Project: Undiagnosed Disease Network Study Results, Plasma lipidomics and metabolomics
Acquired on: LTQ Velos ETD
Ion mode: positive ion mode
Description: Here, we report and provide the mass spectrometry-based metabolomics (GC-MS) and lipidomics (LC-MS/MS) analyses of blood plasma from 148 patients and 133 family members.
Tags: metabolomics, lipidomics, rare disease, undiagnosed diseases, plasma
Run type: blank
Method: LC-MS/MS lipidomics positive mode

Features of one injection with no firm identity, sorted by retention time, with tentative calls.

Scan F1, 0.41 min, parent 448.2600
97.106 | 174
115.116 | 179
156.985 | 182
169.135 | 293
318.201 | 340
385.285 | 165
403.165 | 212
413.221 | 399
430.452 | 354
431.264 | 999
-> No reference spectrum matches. No confident formula. Mass differences fit H2O + NH3 to 413.221. Fragments with one fitting formula: 169.135 C9H17N2O+.

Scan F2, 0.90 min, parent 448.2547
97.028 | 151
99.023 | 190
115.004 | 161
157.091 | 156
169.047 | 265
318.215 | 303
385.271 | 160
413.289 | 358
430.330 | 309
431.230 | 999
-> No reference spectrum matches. No confident formula. Mass differences fit NH3 to 431.230.

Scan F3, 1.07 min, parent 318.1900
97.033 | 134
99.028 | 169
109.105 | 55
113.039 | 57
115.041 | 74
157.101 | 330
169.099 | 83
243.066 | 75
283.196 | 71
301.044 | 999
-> Tentative composition C15H28NO6+. This scan alone may not settle the call. Some main peaks are unassigned, so the spectrum may be mixed.

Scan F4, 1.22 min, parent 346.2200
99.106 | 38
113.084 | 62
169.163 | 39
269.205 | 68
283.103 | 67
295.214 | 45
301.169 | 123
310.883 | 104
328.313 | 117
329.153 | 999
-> Ion formula C17H32NO6+; adduct and structure open. This scan alone may not settle the call. Some main peaks are unassigned, so the spectrum may be mixed.

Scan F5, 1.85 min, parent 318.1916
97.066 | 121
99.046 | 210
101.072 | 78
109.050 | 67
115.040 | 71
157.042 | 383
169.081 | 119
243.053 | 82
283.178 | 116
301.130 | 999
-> Ion formula C15H28NO6+; adduct and structure open. This scan alone may not settle the call. Some main peaks are unassigned, so the spectrum may be mixed.

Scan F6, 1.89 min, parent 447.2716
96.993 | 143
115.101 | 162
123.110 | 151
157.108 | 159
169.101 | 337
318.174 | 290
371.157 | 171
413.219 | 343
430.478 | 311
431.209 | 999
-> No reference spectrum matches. No confident formula. Fragments with one fitting formula: 169.101 C13H13+.

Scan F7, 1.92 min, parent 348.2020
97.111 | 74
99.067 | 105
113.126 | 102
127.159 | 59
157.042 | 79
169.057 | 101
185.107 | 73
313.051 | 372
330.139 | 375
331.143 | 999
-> Tentative composition C16H30NO7+. This scan alone may not settle the call. Some main peaks are unassigned, so the spectrum may be mixed.

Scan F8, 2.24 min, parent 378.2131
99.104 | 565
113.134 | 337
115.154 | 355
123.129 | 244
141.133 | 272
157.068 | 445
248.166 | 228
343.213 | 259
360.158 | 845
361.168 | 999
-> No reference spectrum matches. No confident formula. Fragments with one fitting formula: 113.134 C8H17+.

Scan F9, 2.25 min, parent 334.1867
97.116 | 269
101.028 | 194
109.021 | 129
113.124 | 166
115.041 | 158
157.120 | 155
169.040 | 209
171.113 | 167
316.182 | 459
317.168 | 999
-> Ion formula C15H28NO7+; adduct and structure open. This scan alone may not settle the call. Some main peaks are unassigned, so the spectrum may be mixed.

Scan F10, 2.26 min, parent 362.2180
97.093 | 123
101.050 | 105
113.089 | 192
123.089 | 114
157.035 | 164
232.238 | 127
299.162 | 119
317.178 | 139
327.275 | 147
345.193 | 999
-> Likely formula C17H28O7 ([M+NH4]+, ion C17H32NO7+). This scan alone may not settle the call.
Annotated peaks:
- m/z 345.193 C17H29O7+ (NH3 lost)
- m/z 157.035 C3H9O7+

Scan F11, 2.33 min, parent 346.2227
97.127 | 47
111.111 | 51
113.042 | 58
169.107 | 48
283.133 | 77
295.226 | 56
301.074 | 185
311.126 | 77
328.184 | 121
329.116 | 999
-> Tentative composition C17H32NO6+. This scan alone may not settle the call. Some main peaks are unassigned, so the spectrum may be mixed.

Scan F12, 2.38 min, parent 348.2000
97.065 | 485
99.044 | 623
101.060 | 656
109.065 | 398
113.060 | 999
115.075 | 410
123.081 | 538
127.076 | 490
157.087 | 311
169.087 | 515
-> Likely formula C16H26O7 ([M+NH4]+, ion C16H30NO7+).
Annotated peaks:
- m/z 169.087 C9H13O3+
- m/z 157.087 C8H13O3+
- m/z 127.076 C7H11O2+
- m/z 123.081 C8H11O+
- m/z 115.075 C6H11O2+
- m/z 113.060 C6H9O2+
- m/z 109.065 C7H9O+
- m/z 101.060 C5H9O2+
- m/z 99.044 C5H7O2+
- m/z 97.065 C6H9O+

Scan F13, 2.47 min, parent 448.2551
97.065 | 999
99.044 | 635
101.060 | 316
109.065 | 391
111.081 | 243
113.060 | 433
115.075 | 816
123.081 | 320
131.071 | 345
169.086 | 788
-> Tentative composition C21H38NO9+.
Annotated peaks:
- m/z 169.086 C9H13O3+
- m/z 131.071 C6H11O3+
- m/z 123.081 C8H11O+
- m/z 115.075 C6H11O2+
- m/z 113.060 C6H9O2+
- m/z 111.081 C7H11O+
- m/z 109.065 C7H9O+
- m/z 101.060 C5H9O2+
- m/z 99.044 C5H7O2+
- m/z 97.065 C6H9O+

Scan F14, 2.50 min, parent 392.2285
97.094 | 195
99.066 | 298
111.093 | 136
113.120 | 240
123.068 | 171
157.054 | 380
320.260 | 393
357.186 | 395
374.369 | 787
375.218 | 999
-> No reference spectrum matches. No confident formula. Fragments with one fitting formula: 111.093 C6H11N2+.

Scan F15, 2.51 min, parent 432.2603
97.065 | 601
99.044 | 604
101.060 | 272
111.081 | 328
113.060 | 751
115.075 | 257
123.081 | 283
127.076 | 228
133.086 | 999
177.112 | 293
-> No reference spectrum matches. Formula candidates: C21H38NO8+, score 0.47.

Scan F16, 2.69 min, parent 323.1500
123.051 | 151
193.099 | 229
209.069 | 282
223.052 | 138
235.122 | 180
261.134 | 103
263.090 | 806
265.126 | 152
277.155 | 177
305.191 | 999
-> Tentative composition C15H24NaO6+. This scan alone may not settle the call. Some main peaks are unassigned, so the spectrum may be mixed.

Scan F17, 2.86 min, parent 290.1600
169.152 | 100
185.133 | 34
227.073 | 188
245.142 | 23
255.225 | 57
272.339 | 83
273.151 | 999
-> Ion formula C13H24NO6+; adduct and structure open. This scan alone may not settle the call. Some main peaks are unassigned, so the spectrum may be mixed.

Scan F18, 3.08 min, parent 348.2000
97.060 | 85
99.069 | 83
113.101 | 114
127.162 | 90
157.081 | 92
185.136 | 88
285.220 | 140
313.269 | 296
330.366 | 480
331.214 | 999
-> Tentative composition C16H30NO7+. This scan alone may not settle the call. Some main peaks are unassigned, so the spectrum may be mixed.

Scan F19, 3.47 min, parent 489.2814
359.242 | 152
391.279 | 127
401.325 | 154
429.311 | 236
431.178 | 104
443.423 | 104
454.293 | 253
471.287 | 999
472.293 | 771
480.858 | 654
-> Tentative composition C26H42NaO7+. This scan alone may not settle the call. Some main peaks are unassigned, so the spectrum may be mixed.

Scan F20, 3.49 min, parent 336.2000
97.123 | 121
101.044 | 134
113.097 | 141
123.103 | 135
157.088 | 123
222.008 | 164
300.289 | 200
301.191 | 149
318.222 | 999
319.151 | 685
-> Tentative composition C15H30NO7+. This scan alone may not settle the call. Some main peaks are unassigned, so the spectrum may be mixed.

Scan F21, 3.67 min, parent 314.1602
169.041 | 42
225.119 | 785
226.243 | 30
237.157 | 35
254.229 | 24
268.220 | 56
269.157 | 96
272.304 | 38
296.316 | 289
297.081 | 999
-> Ion formula C15H24NO6+; adduct and structure open. This scan alone may not settle the call. Some main peaks are unassigned, so the spectrum may be mixed.

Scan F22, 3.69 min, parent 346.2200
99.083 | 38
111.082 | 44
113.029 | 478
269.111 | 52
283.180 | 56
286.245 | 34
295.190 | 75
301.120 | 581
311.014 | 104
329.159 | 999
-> Ion formula C17H32NO6+; adduct and structure open. This scan alone may not settle the call. Some main peaks are unassigned, so the spectrum may be mixed.

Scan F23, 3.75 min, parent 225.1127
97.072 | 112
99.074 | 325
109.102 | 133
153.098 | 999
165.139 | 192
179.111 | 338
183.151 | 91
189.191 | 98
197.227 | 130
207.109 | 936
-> Tentative composition C12H17O4+. This scan alone may not settle the call. Some main peaks are unassigned, so the spectrum may be mixed.

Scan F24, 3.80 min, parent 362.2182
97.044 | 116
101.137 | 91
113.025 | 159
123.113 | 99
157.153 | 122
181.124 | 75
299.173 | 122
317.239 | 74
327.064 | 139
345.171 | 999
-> Ion formula C17H32NO7+; adduct and structure open. This scan alone may not settle the call. Some main peaks are unassigned, so the spectrum may be mixed.

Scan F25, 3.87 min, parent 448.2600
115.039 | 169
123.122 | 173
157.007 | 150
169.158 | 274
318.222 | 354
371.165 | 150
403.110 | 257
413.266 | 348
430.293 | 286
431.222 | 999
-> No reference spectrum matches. No confident formula. Fragments with one fitting formula: 115.039 C5H7O3+.

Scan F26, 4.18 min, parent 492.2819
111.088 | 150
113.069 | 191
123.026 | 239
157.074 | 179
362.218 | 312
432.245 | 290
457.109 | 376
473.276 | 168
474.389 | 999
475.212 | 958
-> Ion formula C23H42NO10+; adduct and structure open. This scan alone may not settle the call.

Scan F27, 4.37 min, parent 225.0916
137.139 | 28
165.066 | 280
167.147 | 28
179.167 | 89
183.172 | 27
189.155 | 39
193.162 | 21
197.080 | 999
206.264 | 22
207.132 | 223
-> Ion formula C15H13O2+; adduct and structure open. This scan alone may not settle the call. Some main peaks are unassigned, so the spectrum may be mixed.

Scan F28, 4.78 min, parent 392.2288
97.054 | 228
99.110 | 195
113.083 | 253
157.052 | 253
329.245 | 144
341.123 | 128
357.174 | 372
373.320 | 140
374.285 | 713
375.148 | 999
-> Tentative composition C18H34NO8+. This scan alone may not settle the call. Some main peaks are unassigned, so the spectrum may be mixed.

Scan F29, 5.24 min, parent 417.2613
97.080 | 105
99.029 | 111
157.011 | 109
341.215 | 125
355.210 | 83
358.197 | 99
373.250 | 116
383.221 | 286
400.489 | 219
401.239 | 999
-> Tentative composition C18H42O8P+. Another ion of the same compound would help confirm this. Some main peaks are unassigned, so the spectrum may be mixed.

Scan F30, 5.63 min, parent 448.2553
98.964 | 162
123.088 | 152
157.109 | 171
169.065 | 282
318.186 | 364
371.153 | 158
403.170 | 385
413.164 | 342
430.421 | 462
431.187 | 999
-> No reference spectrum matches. No confident formula.
